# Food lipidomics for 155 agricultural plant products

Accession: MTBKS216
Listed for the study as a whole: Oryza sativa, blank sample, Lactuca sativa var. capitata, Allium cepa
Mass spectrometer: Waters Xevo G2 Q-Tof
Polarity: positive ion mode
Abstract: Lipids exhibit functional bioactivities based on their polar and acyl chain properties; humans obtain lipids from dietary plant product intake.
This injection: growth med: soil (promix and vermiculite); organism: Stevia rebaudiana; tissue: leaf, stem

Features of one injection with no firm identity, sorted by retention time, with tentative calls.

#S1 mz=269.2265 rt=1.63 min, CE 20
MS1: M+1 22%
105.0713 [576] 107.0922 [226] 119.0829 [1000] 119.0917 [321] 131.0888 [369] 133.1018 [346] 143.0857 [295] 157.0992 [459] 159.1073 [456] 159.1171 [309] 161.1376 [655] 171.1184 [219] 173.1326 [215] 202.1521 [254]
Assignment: Best ion formula, uncertain: C20H29+. Much of the strong signal is not assigned to this ion.

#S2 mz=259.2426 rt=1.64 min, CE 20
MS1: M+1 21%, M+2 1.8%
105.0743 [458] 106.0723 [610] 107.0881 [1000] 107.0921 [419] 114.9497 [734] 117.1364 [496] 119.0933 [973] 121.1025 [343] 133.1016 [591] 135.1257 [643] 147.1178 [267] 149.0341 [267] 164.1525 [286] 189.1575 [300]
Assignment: The ion is C19H31+. This scan alone may not settle the call. Much of the strong signal is not assigned to this ion.

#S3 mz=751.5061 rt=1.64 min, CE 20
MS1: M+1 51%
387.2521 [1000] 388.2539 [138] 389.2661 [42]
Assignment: Best ion formula, uncertain: C44H72NaO8+. This scan alone may not settle the call. (p = 0.82)

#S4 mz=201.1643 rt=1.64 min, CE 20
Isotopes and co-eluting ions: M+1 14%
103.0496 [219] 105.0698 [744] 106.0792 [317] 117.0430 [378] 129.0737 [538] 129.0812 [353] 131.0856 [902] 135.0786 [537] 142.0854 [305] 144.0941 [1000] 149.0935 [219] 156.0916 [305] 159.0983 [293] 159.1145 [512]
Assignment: The ion is C15H21+. This scan alone may not settle the call. Much of the strong signal is not assigned to this ion.

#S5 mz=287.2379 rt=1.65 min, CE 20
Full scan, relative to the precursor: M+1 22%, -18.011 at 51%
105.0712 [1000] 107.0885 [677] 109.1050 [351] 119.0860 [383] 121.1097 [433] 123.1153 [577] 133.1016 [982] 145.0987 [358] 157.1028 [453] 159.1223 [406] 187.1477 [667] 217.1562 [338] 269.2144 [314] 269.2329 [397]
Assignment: By mass alone: 133.1016 C10H13+, 119.0860 C9H11+. No formula scored well. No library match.

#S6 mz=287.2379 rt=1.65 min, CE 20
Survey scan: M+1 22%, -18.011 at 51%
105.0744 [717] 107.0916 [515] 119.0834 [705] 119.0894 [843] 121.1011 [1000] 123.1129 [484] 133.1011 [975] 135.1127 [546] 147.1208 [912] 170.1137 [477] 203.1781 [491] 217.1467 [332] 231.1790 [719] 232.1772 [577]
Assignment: The ion is C20H31O+. This scan alone may not settle the call. Much of the strong signal is not assigned to this ion.

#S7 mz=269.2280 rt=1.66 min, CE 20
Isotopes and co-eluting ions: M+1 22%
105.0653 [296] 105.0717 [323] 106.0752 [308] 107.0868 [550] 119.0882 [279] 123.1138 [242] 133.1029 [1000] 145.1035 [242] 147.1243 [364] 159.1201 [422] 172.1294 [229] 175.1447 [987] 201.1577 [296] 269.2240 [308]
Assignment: The ion is C20H29+. This ion alone may not settle the call. Much of the strong signal is not assigned to this ion.

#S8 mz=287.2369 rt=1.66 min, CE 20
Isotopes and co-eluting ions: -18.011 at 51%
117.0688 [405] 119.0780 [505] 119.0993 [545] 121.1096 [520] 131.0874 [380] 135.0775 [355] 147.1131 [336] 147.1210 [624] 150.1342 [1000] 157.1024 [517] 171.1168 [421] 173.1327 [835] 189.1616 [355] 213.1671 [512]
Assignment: The ion is C20H31O+. This scan alone may not settle the call. Much of the strong signal is not assigned to this ion.
